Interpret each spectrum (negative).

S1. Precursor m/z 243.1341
strong (>30%): 127.051 [C5H7N2O2-] 145.061 [C5H9N2O3-] 163.040 181.134 [C10H17N2O-] 243.135 [C11H19N2O4- (precursor)]
medium (5-30%): 59.014 [C2H3O2-] 79.957 101.072 [C4H9N2O-] 114.092 [C6H12NO-] 128.035 [C5H6NO3-] 163.076 [C10H11O2-] 164.043 182.138 225.124 [C11H17N2O3-]
Result: Ion formula C11H19N2O4-; adduct and structure open. Class: Carboxylic acids and derivatives. (p = 1.00). Retention 5.9 min. Energy setting: 35.

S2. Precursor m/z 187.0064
strong (>30%): 79.957 107.050 [C7H7O- (piece *Oc1ccc(C)cc1)] 187.006 [C7H7O4S- (precursor)]
medium (5-30%): 80.965 [HO3S-] 108.053
Result: [M-H]- of C7H8O4S, probably p-Cresol sulfate, Cc1ccc(OS(=O)(=O)O)cc1. Class: Organic sulfuric acids and derivatives. (p = 0.74). Retention 6.1 min. Energy setting: 35.
Chance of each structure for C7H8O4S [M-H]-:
- p-Cresol sulfate, Cc1ccc(OS(=O)(=O)O)cc1 (0.74)
- o-cresol sulfate, Cc1ccccc1OS(=O)(=O)O (0.05)
- other (0.21)

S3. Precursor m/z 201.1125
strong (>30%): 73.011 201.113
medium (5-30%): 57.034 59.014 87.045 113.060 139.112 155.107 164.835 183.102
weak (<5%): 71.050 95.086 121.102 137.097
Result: Ion formula C10H17O4-; adduct and structure open. Retention 6.1 min. Energy setting: 35.

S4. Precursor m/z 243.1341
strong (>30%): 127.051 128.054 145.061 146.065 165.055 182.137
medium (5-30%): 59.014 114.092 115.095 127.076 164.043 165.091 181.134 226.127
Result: Ion formula C11H19N2O4-; adduct and structure open. Much of the strong signal is not assigned to this ion. Retention 5.9 min. Energy setting: 35.

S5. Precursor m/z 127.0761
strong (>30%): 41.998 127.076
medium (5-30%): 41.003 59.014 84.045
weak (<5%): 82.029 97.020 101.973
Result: Ion formula C7H11O2-; adduct and structure open. Retention 5.9 min. Energy setting: 35.

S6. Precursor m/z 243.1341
strong (>30%): 114.092 [C6H12NO-] 127.051 [C5H7N2O2-] 145.061 [C5H9N2O3-] 181.134 [C10H17N2O-] 243.134 [C11H19N2O4- (precursor)]
medium (5-30%): 101.072 [C4H9N2O-] 128.035 [C5H6NO3-] 163.040 182.138 199.144 [C10H19N2O2-] 225.124 [C11H17N2O3-]
weak (<5%): 109.040 128.054 146.065
Result: Tentatively isocaproylglutamine, CC(C)CCC(=O)NC(CCC(N)=O)C(=O)O or a related isomer (C11H20N2O4, [M-H]-). Class: Carboxylic acids and derivatives. (p = 0.52). Retention 5.9 min. Energy setting: 35.
Chance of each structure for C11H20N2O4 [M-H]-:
- hexanoylglutamine, CCCCCC(=O)NC(CCC(N)=O)C(=O)O (0.30)
- isocaproylglutamine, CC(C)CCC(=O)NC(CCC(N)=O)C(=O)O (0.27)
- other (0.43)

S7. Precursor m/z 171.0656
strong (>30%): 127.076 [C7H11O2-]
medium (5-30%): 109.066 [C7H9O-] 128.079 130.087 171.066 [C8H11O4- (precursor)]
weak (<5%): 59.014 74.024
Result: Tentative composition C8H11O4-. This spectrum alone may not be enough to confirm it. (p = 0.76). Retention 6.0 min. Energy setting: 35.
Chance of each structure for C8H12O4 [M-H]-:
- 1,2-Cyclohexanedicarboxylic acid, O=C(O)C1CCCCC1C(=O)O (0.08)
- other (0.92)

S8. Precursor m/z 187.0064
strong (>30%): 79.957 107.050 [C7H7O- (piece *Oc1ccc(C)cc1)] 187.006 [C7H7O4S- (precursor)]
medium (5-30%): 80.965 [HO3S-] 108.053
Result: [M-H]- of C7H8O4S, probably p-Cresol sulfate, Cc1ccc(OS(=O)(=O)O)cc1. Class: Organic sulfuric acids and derivatives. (p = 0.74). Retention 6.1 min. Energy setting: 35.
Chance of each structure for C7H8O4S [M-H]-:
- p-Cresol sulfate, Cc1ccc(OS(=O)(=O)O)cc1 (0.74)
- o-cresol sulfate, Cc1ccccc1OS(=O)(=O)O (0.05)
- other (0.21)

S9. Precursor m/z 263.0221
strong (>30%): 79.957 145.061 168.042 [C8H8O4-•]
medium (5-30%): 127.051 183.066 [C9H11O4-] 247.999 [C8H8O7S-•] 263.023 [C9H11O7S- (precursor)]
weak (<5%): 109.040 115.051 128.035 146.065 153.019 169.046 181.086
Result: Ion C9H11O7S-, likely [M-H]- of C9H12O7S; structure open. Class: Organic sulfuric acids and derivatives. (p = 0.97). Retention 5.9 min. Energy setting: 35.
Chance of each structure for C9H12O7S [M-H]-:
- (3,4,5-trimethoxyphenyl) hydrogen sulfate, COc1cc(OS(=O)(=O)O)cc(OC)c1OC (in silico) (0.11)
- other (0.89)

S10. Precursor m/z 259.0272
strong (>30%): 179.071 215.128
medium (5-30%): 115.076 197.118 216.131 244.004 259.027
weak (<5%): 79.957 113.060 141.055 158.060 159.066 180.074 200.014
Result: Ion C10H11O6S-, likely [M-H]- of C10H12O6S; structure open. Much of the strong signal is not assigned to this ion. Retention 5.9 min. Energy setting: 35.

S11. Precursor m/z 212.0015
strong (>30%): 79.957 80.965 [HO3S-] 132.045 [C8H6NO-] 212.002 [C8H6NO4S- (precursor)]
medium (5-30%): 133.048 169.086
weak (<5%): 59.014 [C2H3O2-] 123.081 125.097 151.076
Result: Tentatively Indoxyl sulfate, O=S(=O)(O)Oc1c[nH]c2ccccc12 (C8H7NO4S, [M-H]-). Class: Organic sulfuric acids and derivatives. (p = 0.65). Retention 5.9 min. Energy setting: 35.
Chance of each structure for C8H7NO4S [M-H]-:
- Indoxyl sulfate, O=S(=O)(O)Oc1c[nH]c2ccccc12 (0.65)
- O=S(=O)(O)Oc1ccc2[nH]ccc2c1 (in silico) (0.03)
- other (0.32)

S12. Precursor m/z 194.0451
strong (>30%): 93.034 [C6H5O-] 150.056 [C8H8NO2-]
medium (5-30%): 151.059 194.045 [C9H8NO4- (precursor)]
weak (<5%): 100.004
Result: Tentatively Salicyluric acid, O=C(O)CNC(=O)c1ccccc1O or a related isomer (C9H9NO4, [M-H]-). Class: Carboxylic acids and derivatives. (p = 0.55). Retention 6.1 min. Energy setting: 35.
Chance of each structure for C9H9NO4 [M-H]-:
- Salicyluric acid, O=C(O)CNC(=O)c1ccccc1O (0.35)
- 4-Hydroxyhippuric acid, O=C(O)CNC(=O)c1ccc(O)cc1 (0.05)
- other (0.60)

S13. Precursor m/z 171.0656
strong (>30%): 127.076 [C7H11O2-]
medium (5-30%): 109.066 [C7H9O-] 128.079
weak (<5%): 59.014 [C2H3O2-] 130.087 171.066 [C8H11O4- (precursor)]
Result: Tentative composition C8H11O4-. This spectrum alone may not be enough to confirm it. (p = 0.76). Retention 6.0 min. Energy setting: 35.
Chance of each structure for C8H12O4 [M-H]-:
- 1,2-Cyclohexanedicarboxylic acid, O=C(O)C1CCCCC1C(=O)O (0.08)
- other (0.92)

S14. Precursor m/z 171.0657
strong (>30%): 127.076 [C7H11O2-]
medium (5-30%): 109.066 [C7H9O-] 128.080 130.087 171.066 [C8H11O4- (precursor)]
weak (<5%): 59.014 [C2H3O2-]
Result: Ion C8H11O4-, likely [M-H]- of C8H12O4; structure open. This scan alone may not settle the call. (p = 0.92). Retention 5.9 min. Energy setting: 35.

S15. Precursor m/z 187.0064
strong (>30%): 107.050 [C7H7O- (piece *Oc1ccc(C)cc1)] 187.006 [C7H7O4S- (precursor)]
medium (5-30%): 59.014 [C2H3O2-] 79.957 108.053 125.097
weak (<5%): 80.965
Result: [M-H]- of C7H8O4S, probably p-Cresol sulfate, Cc1ccc(OS(=O)(=O)O)cc1. (p = 0.73). Retention 5.9 min. Energy setting: 35.
Chance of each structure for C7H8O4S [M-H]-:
- p-Cresol sulfate, Cc1ccc(OS(=O)(=O)O)cc1 (0.73)
- o-cresol sulfate, Cc1ccccc1OS(=O)(=O)O (0.05)
- other (0.22)

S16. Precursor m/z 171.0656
strong (>30%): 127.076 [C7H11O2-]
medium (5-30%): 109.065 [C7H9O-] 128.079
weak (<5%): 59.014 [C2H3O2-] 130.087 171.066 [C8H11O4- (precursor)]
Result: Tentative composition C8H11O4-. This spectrum alone may not be enough to confirm it. (p = 0.76). Retention 6.0 min. Energy setting: 35.
Chance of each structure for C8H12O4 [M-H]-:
- 1,2-Cyclohexanedicarboxylic acid, O=C(O)C1CCCCC1C(=O)O (0.08)
- other (0.92)

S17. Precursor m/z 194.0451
strong (>30%): 93.034 [C6H5O-] 150.056 [C8H8NO2-]
medium (5-30%): 151.059 194.045 [C9H8NO4- (precursor)]
weak (<5%): 94.038
Result: Tentatively Salicyluric acid, O=C(O)CNC(=O)c1ccccc1O or a related isomer (C9H9NO4, [M-H]-). (p = 0.55). Retention 6.1 min. Energy setting: 35.
Chance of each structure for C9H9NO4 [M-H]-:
- Salicyluric acid, O=C(O)CNC(=O)c1ccccc1O (0.35)
- 4-Hydroxyhippuric acid, O=C(O)CNC(=O)c1ccc(O)cc1 (0.05)
- other (0.60)

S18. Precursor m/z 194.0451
strong (>30%): 93.034 [C6H5O-] 150.056 [C8H8NO2-]
medium (5-30%): 151.059 194.045 [C9H8NO4- (precursor)]
Result: Tentatively Salicyluric acid, O=C(O)CNC(=O)c1ccccc1O or a related isomer (C9H9NO4, [M-H]-). (p = 0.55). Retention 6.0 min. Energy setting: 35.
Chance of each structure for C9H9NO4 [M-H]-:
- Salicyluric acid, O=C(O)CNC(=O)c1ccccc1O (0.35)
- 4-Hydroxyhippuric acid, O=C(O)CNC(=O)c1ccc(O)cc1 (0.05)
- other (0.60)

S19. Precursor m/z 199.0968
strong (>30%): 57.034 [C3H5O-] 72.993 [C2HO3-] 111.045 [C6H7O2-] 162.839 164.835 181.086 [C10H13O3-] 199.097 [C10H15O4- (precursor)]
medium (5-30%): 59.014 [C2H3O2-] 85.029 [C4H5O2-] 119.086 [C9H11-] 123.045 [C7H7O2-] 137.097 [C9H13O-] 153.091 [C9H13O2-] 155.108 [C9H15O2-]
Result: Ion formula C10H15O4-; adduct and structure open. (p = 1.00). Retention 6.1 min. Energy setting: 35.

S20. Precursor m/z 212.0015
strong (>30%): 79.957 80.965 [HO3S-] 132.045 [C8H6NO-] 212.002 [C8H6NO4S- (precursor)]
medium (5-30%): 59.014 [C2H3O2-] 123.081 133.048 169.086
weak (<5%): 67.055 99.045 151.076
Result: Tentatively Indoxyl sulfate, O=S(=O)(O)Oc1c[nH]c2ccccc12 (C8H7NO4S, [M-H]-). Class: Organic sulfuric acids and derivatives. (p = 0.65). Retention 5.8 min. Energy setting: 35.
Chance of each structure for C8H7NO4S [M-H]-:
- Indoxyl sulfate, O=S(=O)(O)Oc1c[nH]c2ccccc12 (0.65)
- O=S(=O)(O)Oc1ccc2[nH]ccc2c1 (in silico) (0.03)
- other (0.32)

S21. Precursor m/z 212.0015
strong (>30%): 79.957 80.965 [HO3S-] 132.045 [C8H6NO-] 212.002 [C8H6NO4S- (precursor)]
medium (5-30%): 133.048 169.086
weak (<5%): 59.014 [C2H3O2-] 125.097
Result: Tentatively Indoxyl sulfate, O=S(=O)(O)Oc1c[nH]c2ccccc12 (C8H7NO4S, [M-H]-). Class: Organic sulfuric acids and derivatives. (p = 0.65). Retention 5.9 min. Energy setting: 35.
Chance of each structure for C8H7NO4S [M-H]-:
- Indoxyl sulfate, O=S(=O)(O)Oc1c[nH]c2ccccc12 (0.65)
- O=S(=O)(O)Oc1ccc2[nH]ccc2c1 (in silico) (0.03)
- other (0.32)

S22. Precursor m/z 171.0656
strong (>30%): 127.076 [C7H11O2-]
medium (5-30%): 59.014 [C2H3O2-] 109.066 [C7H9O-] 128.079 130.087 171.066 [C8H11O4- (precursor)]
Result: Tentative composition C8H11O4-. This spectrum alone may not be enough to confirm it. (p = 0.76). Retention 5.9 min. Energy setting: 35.
Chance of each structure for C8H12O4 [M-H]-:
- 1,2-Cyclohexanedicarboxylic acid, O=C(O)C1CCCCC1C(=O)O (0.08)
- other (0.92)

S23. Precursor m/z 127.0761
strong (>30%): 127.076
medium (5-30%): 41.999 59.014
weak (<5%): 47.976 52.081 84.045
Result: Ion formula C7H11O2-; adduct and structure open. Retention 6.0 min. Energy setting: 35.

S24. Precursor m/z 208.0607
strong (>30%): 164.071 [C9H10NO2-] 208.061 [C10H10NO4- (precursor)]
medium (5-30%): 74.025 [C2H4NO2-] 107.050 [C7H7O-] 148.040 [C8H6NO2-] 149.048 [C8H7NO2-•] 165.075
weak (<5%): 56.014 93.034 121.066 149.015 162.056 175.026 205.262
Result: Tentatively COc1ccc(C(=O)NCC(=O)O)cc1 (C10H11NO4, [M-H]-). (p = 0.58). Retention 5.8 min. Energy setting: 35.
Chance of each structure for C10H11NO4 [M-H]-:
- COc1ccc(C(=O)NCC(=O)O)cc1 (0.58)
- COc1cccc(C(=O)NCC(=O)O)c1 (0.06)
- other (0.36)

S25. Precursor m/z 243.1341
strong (>30%): 114.092 [C6H12NO-] 127.051 [C5H7N2O2-] 145.061 [C5H9N2O3-] 181.134 [C10H17N2O-] 243.135 [C11H19N2O4- (precursor)]
medium (5-30%): 101.072 [C4H9N2O-] 128.035 [C5H6NO3-] 128.055 163.040 163.076 [C10H11O2-] 182.137 199.145 [C10H19N2O2-] 225.124 [C11H17N2O3-]
weak (<5%): 59.014 [C2H3O2-]
Result: Tentatively isocaproylglutamine, CC(C)CCC(=O)NC(CCC(N)=O)C(=O)O or a related isomer (C11H20N2O4, [M-H]-). (p = 0.52). Retention 5.9 min. Energy setting: 35.
Chance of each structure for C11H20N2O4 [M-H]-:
- hexanoylglutamine, CCCCCC(=O)NC(CCC(N)=O)C(=O)O (0.30)
- isocaproylglutamine, CC(C)CCC(=O)NC(CCC(N)=O)C(=O)O (0.27)
- other (0.43)

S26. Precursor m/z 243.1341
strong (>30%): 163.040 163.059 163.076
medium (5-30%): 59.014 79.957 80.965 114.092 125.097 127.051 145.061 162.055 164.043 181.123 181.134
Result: Ion formula C11H19N2O4-; adduct and structure open. The spectrum may be mixed. Retention 5.9 min. Energy setting: 35.

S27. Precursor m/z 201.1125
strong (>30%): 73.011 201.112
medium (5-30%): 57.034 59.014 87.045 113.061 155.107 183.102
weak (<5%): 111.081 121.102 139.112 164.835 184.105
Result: Ion formula C10H17O4-; adduct and structure open. Much of the strong signal is not assigned to this ion. Retention 6.1 min. Energy setting: 35.

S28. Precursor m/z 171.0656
strong (>30%): 127.076 [C7H11O2-]
medium (5-30%): 59.014 [C2H3O2-] 109.066 [C7H9O-] 128.080 130.087 171.066 [C8H11O4- (precursor)]
Result: Ion C8H11O4-, likely [M-H]- of C8H12O4; structure open. This scan alone may not settle the call. (p = 0.92). Retention 5.9 min. Energy setting: 35.

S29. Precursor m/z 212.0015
strong (>30%): 79.957 80.965 [HO3S-] 132.045 [C8H6NO-] 212.002 [C8H6NO4S- (precursor)]
medium (5-30%): 133.049 169.086
weak (<5%): 59.014 [C2H3O2-] 67.055 99.045 107.087 123.081 151.076
Result: Tentatively Indoxyl sulfate, O=S(=O)(O)Oc1c[nH]c2ccccc12 (C8H7NO4S, [M-H]-). Class: Organic sulfuric acids and derivatives. (p = 0.65). Retention 5.8 min. Energy setting: 35.
Chance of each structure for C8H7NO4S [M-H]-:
- Indoxyl sulfate, O=S(=O)(O)Oc1c[nH]c2ccccc12 (0.65)
- O=S(=O)(O)Oc1ccc2[nH]ccc2c1 (in silico) (0.03)
- other (0.32)

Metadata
MS platform: Thermo Orbitrap Exploris 480
Study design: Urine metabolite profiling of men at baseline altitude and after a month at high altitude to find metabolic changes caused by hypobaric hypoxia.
Run type: pooled QC
Sample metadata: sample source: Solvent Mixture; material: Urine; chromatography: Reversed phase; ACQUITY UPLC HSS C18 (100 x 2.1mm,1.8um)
Study: Urine Metabolite Profiling in Indian Male Population at High Altitude using Liquid Chromatography – Mass Spectrometry: A Longitudinal Pilot Study
